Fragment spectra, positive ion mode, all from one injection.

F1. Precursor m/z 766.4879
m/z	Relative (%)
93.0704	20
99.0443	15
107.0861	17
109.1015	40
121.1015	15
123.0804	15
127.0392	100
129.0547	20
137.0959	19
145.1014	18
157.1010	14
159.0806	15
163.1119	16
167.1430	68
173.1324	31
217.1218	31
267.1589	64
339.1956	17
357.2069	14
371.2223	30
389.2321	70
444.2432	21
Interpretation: Fragments with one fitting formula: 173.1324 C13H17+, 163.1119 C11H15O+, 157.1010 C12H13+, 145.1014 C11H13+, 129.0547 C6H9O3+, 127.0392 C6H7O3+, 121.1015 C9H13+, 109.1015 C8H13+, 107.0861 C8H11+, 99.0443 C5H7O2+, 93.0704 C7H9+. No formula scored well. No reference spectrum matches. Eluted at 428 s.

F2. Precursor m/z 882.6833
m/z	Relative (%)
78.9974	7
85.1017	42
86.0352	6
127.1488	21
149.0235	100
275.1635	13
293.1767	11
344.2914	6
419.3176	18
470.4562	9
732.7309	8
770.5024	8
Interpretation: Fragments with one fitting formula: 127.1488 C9H19+, 85.1017 C6H13+. No formula scored well. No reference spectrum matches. Eluted at 420 s.

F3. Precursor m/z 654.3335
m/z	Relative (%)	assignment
83.0500	8	C5H7O+
119.0861	3
147.1171	10	C11H15+
239.0478	6	C11H12O4P+
337.0236	38	C11H15O8P2+
393.0863	20	C15H23O8P2+
469.1188	13	C21H27O8P2+
525.1801	46	C25H35O8P2+
581.2426	100	C29H43O8P2+ (C4H11N lost)
637.3058	83	C33H51O8P2+ (NH3 lost)
Interpretation: [M+NH4]+ of C33H50O8P2; best candidate, uncertain: CC(C)(C)c1ccc(OP2(=O)OCC3(CO2)COP(=O)(Oc2ccc(C(C)(C)C)cc2C(C)(C)C)OC3)c(C(C)(C)C)c1. Class: Organic phosphoric acids and derivatives. Eluted at 426 s.
Ranked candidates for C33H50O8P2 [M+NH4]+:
  CC(C)(C)c1ccc(OP2(=O)OCC3(CO2)COP(=O)(Oc2ccc(C(C)(C)C)cc2C(C)(C)C)OC3)c(C(C)(C)C)c1 (0.66)
  something else (0.34)

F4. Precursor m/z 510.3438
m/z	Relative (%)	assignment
80.9487	6
81.0706	5	C6H9+
85.0654	30	C5H9O+
85.1018	31	C6H13+
86.0610	4
89.0607	4
90.9769	4
95.0862	9	C7H11+
111.0811	5	C7H11O+
113.0967	16	C7H13O+
123.1173	4
127.0755	12	C7H11O2+
137.0966	4	C9H13O+
149.0234	100	C8H5O3+
155.1066	40	C9H15O2+
189.0546	6	C11H9O3+
207.0653	82	C11H11O4+
333.2057	40	C20H29O4+
395.1045	5
420.2961	4
442.2991	6
469.3275	8
Interpretation: Ion formula probably C28H48NO7+. Eluted at 419 s.

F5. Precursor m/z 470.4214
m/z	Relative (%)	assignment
81.0704	16	C6H9+
83.0864	4	C6H11+
85.1018	100	C6H13+
94.8795	4
127.0756	10	C7H11O2+
127.1484	18	C9H19+
149.0232	5
155.0702	84	C8H11O3+
173.0814	5	C8H13O4+
174.1063	4
184.0996	5
257.8908	5
281.2111	14
299.2189	5
425.2907	6
Interpretation: [M+NH4]+ of C28H52O4; a weak lead is bis(8-methylnonyl) cyclohexane-1,2-dicarboxylate, CC(C)CCCCCCCOC(=O)C1CCCCC1C(=O)OCCCCCCCC(C)C or something close to it. Class: Fatty Acyls. Eluted at 429 s.
Ranked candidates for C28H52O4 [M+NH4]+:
  CC(C)CCCCCCCCOC(=O)C1CCCCC1C(=O)OCCCCCCC(C)C (0.21)
  bis(8-methylnonyl) cyclohexane-1,2-dicarboxylate, CC(C)CCCCCCCOC(=O)C1CCCCC1C(=O)OCCCCCCCC(C)C (0.11)
  1-O-nonyl 2-O-undecyl cyclohexane-1,2-dicarboxylate, CCCCCCCCCCCOC(=O)C1CCCCC1C(=O)OCCCCCCCCC (0.05)
  CCCCCCCCCCCOC(=O)C1CCCCC1C(=O)OCCCCCCC(C)C (0.04)
  something else (0.59)

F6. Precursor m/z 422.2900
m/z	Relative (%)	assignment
80.9485	2
85.0654	23	C5H9O+
85.1017	32	C6H13+
89.0602	2
95.0859	7	C7H11+
109.1016	7	C8H13+
113.0964	100	C7H13O+
127.1035	3
127.1120	19	C8H15O+
127.1483	6	C9H19+
149.0235	45	C8H5O3+
150.0273	4
151.0284	4
195.1221	11	C8H19O5+
275.1653	3
422.2900	2	C24H40NO5+ precursor
Interpretation: Ion formula probably C24H40NO5+. This scan alone may not settle the call. Eluted at 424 s.

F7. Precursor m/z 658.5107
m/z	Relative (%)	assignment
87.0448	10	C4H7O2+
89.0603	100	C4H9O2+
92.0240	3
131.0702	3
133.0860	80	C6H13O3+
136.9415	3
177.1123	23	C8H17O4+
221.1399	3
283.1767	3
306.3369	3
358.9315	3
415.2517	4
459.2804	22	C20H43O11+
658.5172	4	C33H72NO11+ precursor
Interpretation: C33H72NO11+; most likely C33H68O11 as [M+NH4]+. No structure assigned. Class: Organooxygen compounds. Eluted at 421 s.
Ranked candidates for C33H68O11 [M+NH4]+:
  C13-Alcohol-10-ethoxylate, CCCCCCCCCCCCCOCCOCCOCCOCCOCCOCCOCCOCCOCCOCCO (0.23)
  CCCCCCCCCCCC(C)OCCOCCOCCOCCOCCOCCOCCOCCOCCOCCO (0.20)
  CC(C)CCCCCCCCCCOCCOCCOCCOCCOCCOCCOCCOCCOCCOCCO (0.05)
  something else (0.52)

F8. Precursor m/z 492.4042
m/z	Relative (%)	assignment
85.1017	17	C6H13+
141.1636	2
149.0234	100	C8H5O3+
155.1070	3
167.0339	23	C8H7O4+
173.1325	3
307.1906	2
Interpretation: Ion formula probably C30H54NO4+. This scan alone may not settle the call. Eluted at 425 s.
Ranked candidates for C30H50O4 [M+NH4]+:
  Diundecyl phthalate, CCCCCCCCCCCOC(=O)c1ccccc1C(=O)OCCCCCCCCCCC (0.12)
  something else (0.88)

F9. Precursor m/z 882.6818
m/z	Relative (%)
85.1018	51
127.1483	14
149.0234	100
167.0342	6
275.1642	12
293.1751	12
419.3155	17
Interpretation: Fragments with one fitting formula: 127.1483 C9H19+, 85.1018 C6H13+. No formula scored well. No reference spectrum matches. Eluted at 397 s.

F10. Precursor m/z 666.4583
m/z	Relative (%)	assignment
93.0703	47	C7H9+
95.0860	43	C7H11+
105.0703	45	C8H9+
107.0858	52	C8H11+
109.1015	31	C8H13+
111.0809	56	C7H11O+
119.0857	35	C9H11+
121.1014	56	C9H13+
123.0805	37	C8H11O+
125.0963	36	C8H13O+
127.0388	96	C6H7O3+
129.0911	68	C7H13O2+
133.1015	33	C10H13+
135.1168	41	C10H15+
145.1013	41	C11H13+
163.1118	39	C11H15O+
165.1275	33	C11H17O+
173.1324	74	C13H17+
175.1123	34	C12H15O+
189.1275	42	C13H17O+
217.1222	61	C14H17O2+
267.1596	100	C15H23O4+
Interpretation: C37H64NO9+; most likely C37H60O9 as [M+NH4]+. No structure assigned. Eluted at 407 s.

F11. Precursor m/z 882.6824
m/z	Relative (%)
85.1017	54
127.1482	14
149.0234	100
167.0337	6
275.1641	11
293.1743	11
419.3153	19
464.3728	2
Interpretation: Fragments with one fitting formula: 127.1482 C9H19+, 85.1017 C6H13+. No formula scored well. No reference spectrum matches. Eluted at 402 s.

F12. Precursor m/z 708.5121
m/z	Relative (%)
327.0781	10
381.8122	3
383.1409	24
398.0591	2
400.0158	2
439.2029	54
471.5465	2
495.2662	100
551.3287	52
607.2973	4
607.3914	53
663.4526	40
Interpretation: Losses from the precursor: C2H7N to 663.4526. Tentative formulas, best first: C44H71NO4P+ (score 0.14, explains 85%). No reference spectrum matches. Eluted at 428 s.

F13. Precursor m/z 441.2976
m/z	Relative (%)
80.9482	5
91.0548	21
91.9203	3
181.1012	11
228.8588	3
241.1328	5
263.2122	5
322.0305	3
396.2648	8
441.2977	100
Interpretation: Fragments with one fitting formula: 91.0548 C7H7+. No formula scored well. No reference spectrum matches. Eluted at 421 s.

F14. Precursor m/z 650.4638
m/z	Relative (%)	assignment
83.0497	66	C5H7O+
93.0705	66	C7H9+
95.0860	86	C7H11+
107.0859	69	C8H11+
109.0650	36	C7H9O+
109.1016	60	C8H13+
119.0857	74	C9H11+
121.1014	63	C9H13+
125.0961	35	C8H13O+
127.0392	100	C6H7O3+
131.0855	42	C10H11+
133.1011	49	C10H13+
135.1169	42	C10H15+
145.1012	42	C11H13+
157.1016	44	C12H13+
159.1169	36	C12H15+
163.1120	40	C11H15O+
171.1169	41	C13H15+
173.1325	91	C13H17+
189.1276	36	C13H17O+
217.1224	53	C14H17O2+
267.1587	84	C15H23O4+
Interpretation: C37H64NO8+; most likely C37H60O8 as [M+NH4]+. No structure assigned. Eluted at 424 s.

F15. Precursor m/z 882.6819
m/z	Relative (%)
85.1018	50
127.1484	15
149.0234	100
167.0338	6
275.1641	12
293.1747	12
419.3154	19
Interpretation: Fragments with one fitting formula: 127.1484 C9H19+, 85.1018 C6H13+. No formula scored well. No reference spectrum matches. Eluted at 391 s.

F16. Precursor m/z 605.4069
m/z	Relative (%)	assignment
83.0497	80	C5H7O+
93.0703	70	C7H9+
95.0859	79	C7H11+
107.0858	100	C8H11+
109.0652	35	C7H9O+
109.1015	55	C8H13+
119.0857	96	C9H11+
121.1013	65	C9H13+
123.0804	33	C8H11O+
127.0391	74	C6H7O3+
131.0856	46	C10H11+
133.1011	52	C10H13+
135.0804	34	C9H11O+
135.1169	36	C10H15+
145.1010	41	C11H13+
147.1171	35	C11H15+
157.1013	42	C12H13+
159.1167	40	C12H15+
163.1117	34	C11H15O+
171.1165	33	C13H15+
173.1324	83	C13H17+
217.1222	44	C14H17O2+
Interpretation: C35H57O8+; most likely C35H56O8 as [M+H]+. No structure assigned. Eluted at 412 s.

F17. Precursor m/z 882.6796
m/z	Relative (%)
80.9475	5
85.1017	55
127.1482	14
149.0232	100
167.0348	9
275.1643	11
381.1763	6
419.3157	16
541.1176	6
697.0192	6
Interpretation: Fragments with one fitting formula: 127.1482 C9H19+, 85.1017 C6H13+. No formula scored well. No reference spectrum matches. Eluted at 419 s.

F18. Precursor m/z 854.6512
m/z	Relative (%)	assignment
85.1017	47	C6H13+
127.1483	12	C9H19+
149.0233	100	C8H5O3+
167.0338	6	C8H7O4+
275.1638	6	C17H23O3+
293.1744	6	C17H25O4+
419.3154	8	C26H43O4+
Interpretation: C52H88NO8+; most likely C26H42O4 as [2M+NH4]+. No structure assigned. Class: Benzene and substituted derivatives. Another ion of the same compound would help confirm this. Eluted at 394 s.

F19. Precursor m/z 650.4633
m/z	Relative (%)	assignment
83.0497	60	C5H7O+
93.0704	65	C7H9+
95.0860	82	C7H11+
107.0859	83	C8H11+
109.1015	54	C8H13+
119.0857	82	C9H11+
121.1013	59	C9H13+
123.0806	34	C8H11O+
127.0391	77	C6H7O3+
131.0856	42	C10H11+
133.1012	50	C10H13+
135.1168	43	C10H15+
145.1011	36	C11H13+
157.1011	43	C12H13+
159.1168	38	C12H15+
163.1116	37	C11H15O+
171.1167	31	C13H15+
173.1324	100	C13H17+
189.1272	33	C13H17O+
217.1223	63	C14H17O2+
267.1585	65	C15H23O4+
341.2474	38	C23H33O2+
Interpretation: C37H64NO8+; most likely C37H60O8 as [M+NH4]+. No structure assigned. Eluted at 412 s.

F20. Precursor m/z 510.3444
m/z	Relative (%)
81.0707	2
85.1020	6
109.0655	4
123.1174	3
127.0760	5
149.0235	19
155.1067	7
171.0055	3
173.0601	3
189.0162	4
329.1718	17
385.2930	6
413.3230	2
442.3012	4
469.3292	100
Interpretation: Ion formula probably C28H48NO7+. This scan alone may not settle the call. Much of the strong signal is not assigned to this ion. Eluted at 430 s.

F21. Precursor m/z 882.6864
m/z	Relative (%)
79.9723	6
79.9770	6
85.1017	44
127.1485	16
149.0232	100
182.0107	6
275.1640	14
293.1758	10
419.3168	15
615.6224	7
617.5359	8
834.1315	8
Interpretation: Fragments with one fitting formula: 127.1485 C9H19+, 85.1017 C6H13+. No formula scored well. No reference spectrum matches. Eluted at 411 s.

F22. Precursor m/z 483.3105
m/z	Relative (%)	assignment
83.0496	16	C5H7O+
89.0602	13
93.0703	23	C7H9+
107.0859	14	C8H11+
109.0651	8	C7H9O+
119.0858	15	C9H11+
121.1010	8	C9H13+
123.0807	11	C8H11O+
127.0388	22	C6H7O3+
129.0544	11	C6H9O3+
131.0857	10	C10H11+
133.0858	9
141.0913	7	C8H13O2+
157.1022	7	C12H13+
159.1175	10	C12H15+
163.1116	14	C11H15O+
173.1333	11	C13H17+
185.1317	8	C14H17+
189.1274	11	C13H17O+
442.3011	100
466.3804	10
483.3084	13	C30H43O5+ precursor
Interpretation: Ion formula C30H43O5+; adduct and structure open. Eluted at 417 s.

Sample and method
Listed for the study as a whole: Streptomyces, Micromonospora, Actinomadura, Verrucosispora
Instrument: Q Exactive
Run details: medium: medium A1; method: Q Exactive, C18, positive mode; extract: ethyl acetate; material: bacterial culture crude extract; strain: PTE-052; time: 7 days
Project: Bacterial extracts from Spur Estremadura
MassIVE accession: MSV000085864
